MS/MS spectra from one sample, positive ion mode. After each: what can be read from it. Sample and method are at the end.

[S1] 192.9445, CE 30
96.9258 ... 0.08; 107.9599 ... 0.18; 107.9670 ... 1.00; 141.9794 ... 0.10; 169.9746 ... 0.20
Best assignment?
Reads as inorganic or metal-containing ion. Estimated probability 0.80. Elutes at 26.1 min.

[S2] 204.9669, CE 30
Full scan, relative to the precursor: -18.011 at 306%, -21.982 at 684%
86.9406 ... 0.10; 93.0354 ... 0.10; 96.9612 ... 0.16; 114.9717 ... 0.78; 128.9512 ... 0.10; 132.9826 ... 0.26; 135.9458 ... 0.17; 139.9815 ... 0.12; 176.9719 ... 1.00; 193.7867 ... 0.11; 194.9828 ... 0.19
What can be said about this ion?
Reads as inorganic or metal-containing ion. Estimated probability 0.80. Elutes at 26.1 min.

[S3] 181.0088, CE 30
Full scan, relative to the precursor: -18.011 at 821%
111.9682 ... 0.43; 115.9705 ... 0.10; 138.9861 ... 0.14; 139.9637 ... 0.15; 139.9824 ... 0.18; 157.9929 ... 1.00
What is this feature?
Reads as inorganic or metal-containing ion. Estimated probability 0.80. Elutes at 26.1 min.

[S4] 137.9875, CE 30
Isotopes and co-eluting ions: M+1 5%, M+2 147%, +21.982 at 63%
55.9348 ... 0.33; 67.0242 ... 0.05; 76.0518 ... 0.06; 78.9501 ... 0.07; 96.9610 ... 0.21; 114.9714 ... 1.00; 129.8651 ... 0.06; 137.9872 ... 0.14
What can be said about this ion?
Reads as inorganic or metal-containing ion. Estimated probability 0.80. Elutes at 26.1 min.

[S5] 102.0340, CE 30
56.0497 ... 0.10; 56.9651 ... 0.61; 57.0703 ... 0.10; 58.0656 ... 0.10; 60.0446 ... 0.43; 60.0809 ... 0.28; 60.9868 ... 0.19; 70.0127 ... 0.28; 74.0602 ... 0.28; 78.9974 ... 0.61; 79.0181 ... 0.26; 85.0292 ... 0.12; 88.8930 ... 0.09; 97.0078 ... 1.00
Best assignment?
No confident formula. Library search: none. The spectrum may be mixed. Elutes at 26.1 min.

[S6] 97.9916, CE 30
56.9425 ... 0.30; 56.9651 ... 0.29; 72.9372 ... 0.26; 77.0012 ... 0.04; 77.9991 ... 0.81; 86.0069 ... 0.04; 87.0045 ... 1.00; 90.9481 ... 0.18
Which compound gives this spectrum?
Likely magnesium adduct ion: MgC2H4NS+. Estimated probability 0.91. The spectrum may be mixed. Elutes at 26.1 min.

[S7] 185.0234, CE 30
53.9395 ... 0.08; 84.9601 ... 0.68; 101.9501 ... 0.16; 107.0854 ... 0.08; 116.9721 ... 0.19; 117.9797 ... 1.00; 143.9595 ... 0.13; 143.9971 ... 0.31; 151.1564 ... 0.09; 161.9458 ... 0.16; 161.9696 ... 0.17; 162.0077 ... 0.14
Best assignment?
Reads as inorganic or metal-containing ion. Estimated probability 0.80. The spectrum may be mixed. Elutes at 26.1 min.

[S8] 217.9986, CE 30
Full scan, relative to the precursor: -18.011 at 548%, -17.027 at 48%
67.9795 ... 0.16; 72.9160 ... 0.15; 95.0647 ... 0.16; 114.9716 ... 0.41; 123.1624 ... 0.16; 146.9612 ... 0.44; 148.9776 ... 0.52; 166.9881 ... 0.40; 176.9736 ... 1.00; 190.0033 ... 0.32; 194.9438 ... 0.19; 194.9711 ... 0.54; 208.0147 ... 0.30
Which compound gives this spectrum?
Reads as inorganic or metal-containing ion. Estimated probability 0.80. Elutes at 26.1 min.

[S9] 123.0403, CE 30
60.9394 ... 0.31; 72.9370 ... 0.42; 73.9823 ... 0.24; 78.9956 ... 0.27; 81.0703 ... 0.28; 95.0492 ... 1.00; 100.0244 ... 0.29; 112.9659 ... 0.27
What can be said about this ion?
No confident formula. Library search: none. The spectrum may be mixed. Elutes at 26.1 min.

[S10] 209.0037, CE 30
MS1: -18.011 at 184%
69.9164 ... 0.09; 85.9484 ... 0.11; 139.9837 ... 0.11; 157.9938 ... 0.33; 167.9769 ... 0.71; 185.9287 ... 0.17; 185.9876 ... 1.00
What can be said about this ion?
Reads as inorganic or metal-containing ion. Estimated probability 0.80. Elutes at 26.1 min.

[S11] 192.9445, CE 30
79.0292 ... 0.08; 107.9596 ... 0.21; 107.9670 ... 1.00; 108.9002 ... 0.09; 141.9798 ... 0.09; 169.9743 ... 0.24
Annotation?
Reads as inorganic or metal-containing ion. Estimated probability 0.80. Elutes at 26.2 min.

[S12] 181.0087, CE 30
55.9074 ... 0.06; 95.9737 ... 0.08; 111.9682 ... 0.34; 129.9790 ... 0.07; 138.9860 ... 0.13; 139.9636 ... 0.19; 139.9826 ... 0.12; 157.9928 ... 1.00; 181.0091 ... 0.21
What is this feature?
Reads as inorganic or metal-containing ion. Estimated probability 0.80. The spectrum may be mixed. Elutes at 26.2 min.

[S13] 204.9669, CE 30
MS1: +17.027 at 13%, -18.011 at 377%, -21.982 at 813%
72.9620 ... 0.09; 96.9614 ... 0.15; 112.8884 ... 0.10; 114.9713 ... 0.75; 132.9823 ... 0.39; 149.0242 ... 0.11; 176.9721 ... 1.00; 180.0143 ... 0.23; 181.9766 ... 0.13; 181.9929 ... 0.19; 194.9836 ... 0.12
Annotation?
Reads as inorganic or metal-containing ion. Estimated probability 0.80. Elutes at 26.2 min.

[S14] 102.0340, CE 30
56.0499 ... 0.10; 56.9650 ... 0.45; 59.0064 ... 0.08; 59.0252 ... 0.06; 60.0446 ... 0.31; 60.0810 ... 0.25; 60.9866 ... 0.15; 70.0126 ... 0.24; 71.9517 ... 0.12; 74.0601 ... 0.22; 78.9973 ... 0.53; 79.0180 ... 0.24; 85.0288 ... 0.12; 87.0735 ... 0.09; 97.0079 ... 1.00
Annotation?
No confident formula. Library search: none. The spectrum may be mixed. Elutes at 26.2 min.

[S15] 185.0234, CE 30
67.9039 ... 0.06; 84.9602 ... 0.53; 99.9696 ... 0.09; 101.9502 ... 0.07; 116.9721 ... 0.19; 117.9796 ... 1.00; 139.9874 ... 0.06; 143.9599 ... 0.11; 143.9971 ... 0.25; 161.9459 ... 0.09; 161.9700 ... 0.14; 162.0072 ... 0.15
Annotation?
Reads as inorganic or metal-containing ion. Estimated probability 0.80. The spectrum may be mixed. Elutes at 26.2 min.

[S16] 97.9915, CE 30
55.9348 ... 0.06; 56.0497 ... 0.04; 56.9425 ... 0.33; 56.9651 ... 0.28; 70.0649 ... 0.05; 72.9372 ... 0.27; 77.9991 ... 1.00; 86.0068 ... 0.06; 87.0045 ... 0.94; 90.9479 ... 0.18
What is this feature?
Likely magnesium adduct ion: MgC2H4NS+. Estimated probability 0.91. The spectrum may be mixed. Elutes at 26.2 min.

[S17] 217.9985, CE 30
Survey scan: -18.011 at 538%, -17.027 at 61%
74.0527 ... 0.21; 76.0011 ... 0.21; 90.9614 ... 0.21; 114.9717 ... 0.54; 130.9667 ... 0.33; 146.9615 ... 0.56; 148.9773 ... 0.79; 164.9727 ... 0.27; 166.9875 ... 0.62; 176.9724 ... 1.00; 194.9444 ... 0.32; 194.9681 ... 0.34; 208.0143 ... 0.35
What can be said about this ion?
Reads as inorganic or metal-containing ion. Estimated probability 0.80. Elutes at 26.2 min.

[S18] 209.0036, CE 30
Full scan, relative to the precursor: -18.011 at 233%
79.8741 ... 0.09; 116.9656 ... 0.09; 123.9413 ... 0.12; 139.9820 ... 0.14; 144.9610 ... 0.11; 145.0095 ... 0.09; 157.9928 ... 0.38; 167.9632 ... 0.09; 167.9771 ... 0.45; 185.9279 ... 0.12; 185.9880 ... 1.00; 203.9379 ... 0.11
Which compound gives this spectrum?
Reads as inorganic or metal-containing ion. Estimated probability 0.80. Elutes at 26.2 min.

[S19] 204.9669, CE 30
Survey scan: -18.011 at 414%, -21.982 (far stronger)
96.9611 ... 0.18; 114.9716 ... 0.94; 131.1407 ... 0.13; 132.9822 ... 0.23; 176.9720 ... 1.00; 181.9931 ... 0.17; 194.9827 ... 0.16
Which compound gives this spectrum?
Reads as inorganic or metal-containing ion. Estimated probability 0.80. Elutes at 26.2 min.

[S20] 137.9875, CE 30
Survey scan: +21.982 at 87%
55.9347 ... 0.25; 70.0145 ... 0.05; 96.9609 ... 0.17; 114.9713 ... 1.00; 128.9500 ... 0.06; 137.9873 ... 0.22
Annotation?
Reads as inorganic or metal-containing ion. Estimated probability 0.80. Elutes at 26.2 min.

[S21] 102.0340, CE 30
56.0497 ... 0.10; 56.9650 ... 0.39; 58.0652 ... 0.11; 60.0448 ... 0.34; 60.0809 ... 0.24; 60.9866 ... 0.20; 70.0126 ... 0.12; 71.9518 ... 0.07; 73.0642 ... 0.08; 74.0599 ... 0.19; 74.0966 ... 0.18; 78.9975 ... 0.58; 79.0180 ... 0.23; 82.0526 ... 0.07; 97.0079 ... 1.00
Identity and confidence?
No confident formula. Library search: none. The spectrum may be mixed. Elutes at 26.3 min.

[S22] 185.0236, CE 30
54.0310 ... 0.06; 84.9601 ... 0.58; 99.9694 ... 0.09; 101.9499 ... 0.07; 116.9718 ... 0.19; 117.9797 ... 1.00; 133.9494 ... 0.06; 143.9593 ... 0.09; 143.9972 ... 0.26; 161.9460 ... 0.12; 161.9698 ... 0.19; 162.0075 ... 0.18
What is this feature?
Reads as inorganic or metal-containing ion. Estimated probability 0.80. The spectrum may be mixed. Elutes at 26.3 min.

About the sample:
Acquired on: Thermo Q Exactive Orbitrap
Preparation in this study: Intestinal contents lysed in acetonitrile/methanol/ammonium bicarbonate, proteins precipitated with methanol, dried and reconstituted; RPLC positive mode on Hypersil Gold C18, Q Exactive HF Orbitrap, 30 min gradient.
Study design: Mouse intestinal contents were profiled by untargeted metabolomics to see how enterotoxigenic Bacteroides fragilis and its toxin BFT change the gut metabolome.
Run type: pooled QC
Sample: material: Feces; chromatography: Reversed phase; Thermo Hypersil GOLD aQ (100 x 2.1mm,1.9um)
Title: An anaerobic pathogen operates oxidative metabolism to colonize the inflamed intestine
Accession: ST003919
